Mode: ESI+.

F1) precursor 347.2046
strong (>30%): 163.0725 [C6H7N6+ (C7H20O5 lost)] 239.1250 [C11H17N3O3+•] 315.1772 [C12H23N6O4+ (CH4O lost)]
medium (5-30%): 164.0758 177.0890 [C7H9N6+ (C6H18O5 lost)] 207.0977 [C7H15N2O5+ (C6H12N4 lost)] 209.1146 240.1255 316.1802
weak (<5%): 283.1495 [C11H19N6O3+ (C2H8O2 lost)]
Annotation: [M+H]+ of C13H26N6O5; best candidate, uncertain: COCNc1nc(N(COC)COC)nc(N(COC)COC)n1. Likely class: Triazines. (p = 0.68). Eluted at 204 s.
Structure candidates for C13H26N6O5 [M+H]+, most likely first: COCNc1nc(N(COC)COC)nc(N(COC)COC)n1: 68%; not listed: 32%

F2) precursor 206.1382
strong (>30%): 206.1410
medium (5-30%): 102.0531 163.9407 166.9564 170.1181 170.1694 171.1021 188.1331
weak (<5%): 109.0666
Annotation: Unassigned. Eluted at 185 s.

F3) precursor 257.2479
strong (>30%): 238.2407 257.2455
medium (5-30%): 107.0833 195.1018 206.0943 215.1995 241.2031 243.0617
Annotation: Best ion formula, uncertain: C16H33O2+. A better scan would help confirm this. Eluted at 91 s.

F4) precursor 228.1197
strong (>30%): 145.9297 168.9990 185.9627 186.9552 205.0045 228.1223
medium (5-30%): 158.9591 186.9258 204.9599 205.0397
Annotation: The ion is C9H19NNaO4+. This ion alone may not settle the call. Much of the strong signal is not assigned to this ion. Eluted at 140 s.

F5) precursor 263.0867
strong (>30%): 167.0156 [C8H7O2S+ (C2H9FN2O lost)] 246.0593 [C10H13FNO3S+ (NH3 lost)]
medium (5-30%): 184.0435 226.0511 244.0632 245.0602 247.0618
weak (<5%): 166.0327 168.0184 187.0181
Annotation: [M+NH4]+ of C10H12FNO3S, probably 4-(2-acetamidoethyl)benzenesulfonyl fluoride, CC(=O)NCCc1ccc(S(=O)(=O)F)cc1. Likely class: Benzene and substituted derivatives. (p = 0.74). Eluted at 211 s.
Structure candidates for C10H12FNO3S [M+NH4]+, most likely first: 4-(2-acetamidoethyl)benzenesulfonyl fluoride, CC(=O)NCCc1ccc(S(=O)(=O)F)cc1: 74%; not listed: 26%

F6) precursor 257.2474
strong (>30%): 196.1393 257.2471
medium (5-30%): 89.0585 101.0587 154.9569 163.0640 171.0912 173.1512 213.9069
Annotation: Best ion formula, uncertain: C16H33O2+. A better scan would help confirm this. Eluted at 128 s.

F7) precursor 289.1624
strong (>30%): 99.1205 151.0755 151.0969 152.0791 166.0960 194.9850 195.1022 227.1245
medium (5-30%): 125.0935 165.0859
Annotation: Best ion formula, uncertain: C10H21N6O4+. A better scan would help confirm this. Eluted at 161 s.

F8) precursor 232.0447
strong (>30%): 167.0156 [C8H7O2S+ (CH4FNO lost)]
medium (5-30%): 103.0522 104.0601 105.0612 187.0222 [C8H8FO2S+ (CH3NO lost)] 212.0323 213.0428 228.0383 230.0504 232.0452 [C9H11FNO3S+ (precursor)]
Annotation: The ion is C9H11FNO3S+. Likely class: Benzene and substituted derivatives. A better scan would help confirm this. (p = 0.97). Eluted at 207 s.

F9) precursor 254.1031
strong (>30%): 149.0223 [C8H5O3+ (C4H11NO2 lost)] 238.0836 [C12H14O5+•]
medium (5-30%): 89.0590 [C4H9O2+ (C8H7NO3 lost)] 89.0732 99.1146 150.0258 188.1337 219.1242 237.0729 252.1478
Annotation: Best ion formula, uncertain: C12H16NO5+. A better scan would help confirm this. (p = 0.79). Eluted at 211 s.

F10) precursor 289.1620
strong (>30%): 151.0768 163.0710 [C5H11N2O4+ (C5H10N4 lost)] 165.0875 [C5H13N2O4+ (C5H8N4 lost)] 195.0916 228.1228 [C9H16N4O3+•] 232.0830 257.1347 [C9H17N6O3+ (CH4O lost)]
medium (5-30%): 225.1083 [C8H13N6O2+ (C2H8O2 lost)] 239.1257 [C9H15N6O2+ (CH6O2 lost)] 258.1497
Annotation: [M+H]+ of C10H20N6O4; best candidate, uncertain: COCN(CO)c1nc(N)nc(N(COC)COC)n1. A better scan would help confirm this. (p = 0.67). Eluted at 140 s.
Structure candidates for C10H20N6O4 [M+H]+, most likely first: COCN(CO)c1nc(N)nc(N(COC)COC)n1: 67%; not listed: 33%

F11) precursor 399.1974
strong (>30%): 337.1583 [C12H22N6NaO4+ (C2H6O2 lost)]
medium (5-30%): 155.0154 195.0635 246.9988 334.9775 338.1682 349.4149 358.9895 369.1892 399.1981 [C14H28N6NaO6+ (precursor)]
Annotation: [M+Na]+ of C14H28N6O6, probably COCN(CO)c1nc(N(COC)COC)nc(N(COC)COC)n1. Likely class: Organonitrogen compounds. This ion alone may not settle the call. (p = 0.73). Eluted at 208 s.

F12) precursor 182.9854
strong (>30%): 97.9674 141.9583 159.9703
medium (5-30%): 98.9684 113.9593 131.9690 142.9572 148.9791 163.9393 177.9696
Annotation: Reads as inorganic or metal-containing ion. (p = 0.80). Eluted at 81 s.

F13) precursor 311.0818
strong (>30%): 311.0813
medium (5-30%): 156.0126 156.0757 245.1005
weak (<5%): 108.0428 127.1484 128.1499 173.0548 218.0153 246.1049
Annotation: The ion is C12H15N4O4S+. Eluted at 198 s.

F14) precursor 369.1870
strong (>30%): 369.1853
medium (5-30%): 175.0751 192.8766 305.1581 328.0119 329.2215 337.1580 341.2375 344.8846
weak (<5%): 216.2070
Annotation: The ion is C13H26N6NaO5+. This ion alone may not settle the call. Eluted at 203 s.

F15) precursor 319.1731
strong (>30%): 163.0728 [C6H7N6+ (C5H16O5 lost)] 181.0815 [C5H13N2O5+ (C6H10N4 lost)] 211.0944 [C9H13N3O3+•] 225.1123
medium (5-30%): 151.0694 195.0963 207.0961 255.1232 257.1339 [C9H17N6O3+ (C2H6O2 lost)] 287.1491
Annotation: Best ion formula, uncertain: C11H23N6O5+. (p = 0.54). Eluted at 160 s.

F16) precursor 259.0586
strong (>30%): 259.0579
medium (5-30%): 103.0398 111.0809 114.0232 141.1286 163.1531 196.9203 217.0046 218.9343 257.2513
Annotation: Best ion formula, uncertain: C12H12NaO5+. This ion alone may not settle the call. Eluted at 209 s.

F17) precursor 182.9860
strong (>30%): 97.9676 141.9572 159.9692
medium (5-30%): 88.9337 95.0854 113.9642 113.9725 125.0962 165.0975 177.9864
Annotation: Reads as inorganic or metal-containing ion. A better scan would help confirm this. (p = 0.75). Eluted at 154 s.

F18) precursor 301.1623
strong (>30%): 163.0723 225.1111 [C10H15N3O3+•]
medium (5-30%): 164.0727 177.0874 [C6H13N2O4+ (C5H8N4 lost)] 226.1120 239.1257 [C9H15N6O2+ (C2H6O2 lost)] 301.1610 [C11H21N6O4+ (precursor)]
weak (<5%): 195.1066 207.0996 [C8H11N6O+ (C3H10O3 lost)] 240.1202
Annotation: Ion C11H21N6O4+, likely [M+H]+ of C11H20N6O4; structure open. (p = 0.90). Eluted at 181 s.
Structure candidates, most likely first: COCNc1nc(N(CO)COC)nc(N(CO)COC)n1 as [M+H-H2O]+: 18%; COCNc1nc(NC(C)=O)nc(N(COC)COC)n1 as [M+H]+: 7%; COCN(CO)c1nc(NCO)nc(N(COC)COC)n1 as [M+H-H2O]+: 6%; COCNc1nc(N(C)COC)nc(N(C=O)COC)n1 as [M+H]+: 4%; not listed: 65%

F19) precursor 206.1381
strong (>30%): 206.1385 [C9H20NO4+ (precursor)]
medium (5-30%): 102.0539 [C4H8NO2+ (C5H12O2 lost)] 102.0663 104.0747 137.9602 166.8986 170.1175 [C9H16NO2+ (2 H2O lost)] 184.9686 186.9598 188.1268 [C9H18NO3+ (H2O lost)]
Annotation: [M+H]+ of C9H19NO4; best candidate, uncertain: Dexpanthenol, CC(C)(CO)C(O)C(=O)NCCCO. (p = 0.56). Eluted at 139 s.
Structure candidates for C9H19NO4 [M+H]+, most likely first: Dexpanthenol, CC(C)(CO)C(O)C(=O)NCCCO: 56%; 2-propylazepane-3,4,5,6-tetrol, CCCC1NCC(O)C(O)C(O)C1O: 3%; not listed: 41%

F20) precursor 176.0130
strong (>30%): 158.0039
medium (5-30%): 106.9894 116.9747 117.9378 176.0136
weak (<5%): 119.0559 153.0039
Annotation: Likely iron adduct ion: FeC5H12O3+. A better scan would help confirm this. (p = 0.70). Eluted at 94 s.

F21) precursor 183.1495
strong (>30%): 156.1388 [C9H18NO+ (HCN lost)] 183.1493 [C10H19N2O+ (precursor)]
medium (5-30%): 97.9664 115.9283 124.9944 141.9572 157.1278 159.9727 160.0029 165.1213
Annotation: Ion C10H19N2O+, likely [M+H]+ of C10H18N2O; structure open. A better scan would help confirm this. (p = 0.86). Eluted at 191 s.

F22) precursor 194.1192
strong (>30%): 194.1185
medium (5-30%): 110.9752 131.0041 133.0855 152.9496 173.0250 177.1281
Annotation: Best ion formula, uncertain: C11H16NO2+. A better scan would help confirm this. Eluted at 101 s.

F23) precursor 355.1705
strong (>30%): 293.1327 [C10H18N6NaO3+ (C2H6O2 lost)] 355.1726 [C12H24N6NaO5+ (precursor)]
medium (5-30%): 217.0812 [C8H13N2O5+ (C4H11N4Na lost)] 249.1100 [C10H13N6O2+ (C2H11NaO3 lost)] 250.1049 255.1516 259.0193 294.1479 324.1828 325.1595 [C11H22N6NaO4+ (CH2O lost)]
Annotation: Tentatively COCNc1nc(N(CO)COC)nc(N(COC)COC)n1 or a related isomer (C12H24N6O5, [M+Na]+). This ion alone may not settle the call. (p = 0.51). Eluted at 180 s.

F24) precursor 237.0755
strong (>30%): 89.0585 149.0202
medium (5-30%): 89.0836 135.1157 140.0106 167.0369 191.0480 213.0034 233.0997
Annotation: The ion is C12H13O5+. A better scan would help confirm this. Much of the strong signal is not assigned to this ion. Eluted at 210 s.

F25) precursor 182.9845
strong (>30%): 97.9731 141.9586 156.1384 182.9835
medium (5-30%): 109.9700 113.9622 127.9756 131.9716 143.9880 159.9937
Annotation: Reads as inorganic or metal-containing ion. A better scan would help confirm this. (p = 0.75). Eluted at 184 s.

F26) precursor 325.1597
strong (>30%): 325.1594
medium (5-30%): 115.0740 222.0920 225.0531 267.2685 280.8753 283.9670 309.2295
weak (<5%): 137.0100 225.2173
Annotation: Best ion formula, uncertain: C11H22N6NaO4+. This ion alone may not settle the call. Eluted at 168 s.

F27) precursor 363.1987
strong (>30%): 163.0737 225.1092 [C7H17N2O6+ (C6H10N4 lost)] 301.1617 [C11H21N6O4+ (C2H6O2 lost)]
medium (5-30%): 165.0862 [C5H13N2O4+ (C8H14N4O2 lost)] 195.1005 209.1136 [C7H17N2O5+ (C6H10N4O lost)] 226.1166 239.1222 271.1523 302.1670
Annotation: [M+H]+ of C13H26N6O6; best candidate, uncertain: COCN(CO)c1nc(N(CO)COC)nc(N(COC)COC)n1. (p = 0.51). Eluted at 191 s.
Structure candidates for C13H26N6O6 [M+H]+, most likely first: COCN(CO)c1nc(N(CO)COC)nc(N(COC)COC)n1: 51%; COCN(COC)c1nc(N(CO)CO)nc(N(COC)COC)n1: 8%; not listed: 41%

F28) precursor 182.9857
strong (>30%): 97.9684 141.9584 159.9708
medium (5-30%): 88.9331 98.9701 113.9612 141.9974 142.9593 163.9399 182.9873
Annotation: Reads as inorganic or metal-containing ion. (p = 0.80). Eluted at 47 s.

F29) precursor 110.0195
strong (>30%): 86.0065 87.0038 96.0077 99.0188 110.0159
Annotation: Likely magnesium adduct ion: MgC2H7O2Na+. A better scan would help confirm this. (p = 0.74). Eluted at 196 s.

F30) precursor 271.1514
strong (>30%): 165.0883 [C6H9N6+ (C4H10O3 lost)] 195.0987 [C7H11N6O+ (C3H8O2 lost)]
medium (5-30%): 196.0966 271.1508 [C10H19N6O3+ (precursor)]
weak (<5%): 93.0673 163.0719 165.0620 169.1189 242.1357
Annotation: Best ion formula, uncertain: C10H19N6O3+. This ion alone may not settle the call. (p = 0.80). Eluted at 164 s.

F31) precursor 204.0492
strong (>30%): 187.0231 [C8H8FO2S+ (NH3 lost)] 204.0498 [C8H11FNO2S+ (precursor)]
medium (5-30%): 104.0638
weak (<5%): 145.9310 162.9996 167.0102 168.0162 184.9828 186.1199 189.0221
Annotation: The ion is C8H11FNO2S+. Likely class: Benzene and substituted derivatives. A better scan would help confirm this. (p = 0.94). Eluted at 115 s.

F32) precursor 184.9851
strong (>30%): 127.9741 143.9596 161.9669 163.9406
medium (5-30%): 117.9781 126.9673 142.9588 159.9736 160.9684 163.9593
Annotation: Reads as inorganic or metal-containing ion. A better scan would help confirm this. (p = 0.78). Eluted at 46 s.

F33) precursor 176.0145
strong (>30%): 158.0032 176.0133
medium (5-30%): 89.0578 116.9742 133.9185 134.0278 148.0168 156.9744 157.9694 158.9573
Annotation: Reads as inorganic or metal-containing ion. A better scan would help confirm this. (p = 0.77). Eluted at 63 s.

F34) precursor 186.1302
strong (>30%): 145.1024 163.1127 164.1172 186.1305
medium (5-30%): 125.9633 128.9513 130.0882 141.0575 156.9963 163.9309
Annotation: Unknown. Eluted at 196 s.

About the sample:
Species: Homo sapiens
Acquired on: maXis
Sample: extract: methanol-water (4:1); dentition stage: Mixed; method: C18 reverse phase, ESI positive, maXis; material: saliva; clinical group: healthy, caries free
Title: Children Saliva
